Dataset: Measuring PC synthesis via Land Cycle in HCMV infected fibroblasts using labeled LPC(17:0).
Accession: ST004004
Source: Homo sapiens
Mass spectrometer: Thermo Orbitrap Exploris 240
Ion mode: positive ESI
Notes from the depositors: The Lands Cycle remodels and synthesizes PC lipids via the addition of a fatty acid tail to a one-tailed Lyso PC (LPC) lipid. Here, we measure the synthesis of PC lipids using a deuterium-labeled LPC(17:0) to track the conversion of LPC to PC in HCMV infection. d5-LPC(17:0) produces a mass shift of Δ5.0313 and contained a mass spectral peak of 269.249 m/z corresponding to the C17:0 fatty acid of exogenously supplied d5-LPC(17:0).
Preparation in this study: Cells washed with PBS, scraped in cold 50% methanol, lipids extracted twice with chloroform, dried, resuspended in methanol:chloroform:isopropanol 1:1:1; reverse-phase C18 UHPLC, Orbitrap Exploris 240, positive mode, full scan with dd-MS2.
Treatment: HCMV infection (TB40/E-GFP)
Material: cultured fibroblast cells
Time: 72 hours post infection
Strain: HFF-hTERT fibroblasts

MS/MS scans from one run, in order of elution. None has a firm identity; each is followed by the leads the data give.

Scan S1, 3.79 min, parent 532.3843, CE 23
[64.0136, 2499];[133.0857, 4104];[277.2163, 3872] "C18H29O2+";[333.3910, 3030];[372.4176, 2419];[403.2334, 4607] "C20H35O8+ (loss of C8H19N)";[515.3582, 10000] "C28H51O8+ (loss of NH3)";[532.3766, 3301]
Tentatively CC(C)(C)CC(C)(C)c1ccc(OCCOCCOCCOCCOCCOCCOCCO)cc1 (C28H50O8, [M+NH4]+).
Candidates for C28H50O8 [M+NH4]+, with the chance of each: CC(C)(C)CC(C)(C)c1ccc(OCCOCCOCCOCCOCCOCCOCCO)cc1: 0.69; CCCCCC(C)(C)c1ccc(OCCOCCOCCOCCOCCOCCOCCO)cc1: 0.05; something else: 0.26

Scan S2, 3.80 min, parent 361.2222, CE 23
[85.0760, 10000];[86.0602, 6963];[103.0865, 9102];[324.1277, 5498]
Ion formula probably C18H33O7+. A better scan would help confirm this.

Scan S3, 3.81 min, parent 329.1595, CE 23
[93.0690, 1535] "C7H9+";[107.9742, 1405];[187.1116, 10000] "C13H15O+ (loss of C3H10O6)";[260.9494, 1585];[269.1898, 5135]
Ion formula probably C16H25O7+.
Candidates for C16H24O7 [M+H]+, with the chance of each: O=C(O)CCCCCCC(=O)C1C(O)CC(=O)C1CCC(=O)O: 0.10; something else: 0.90
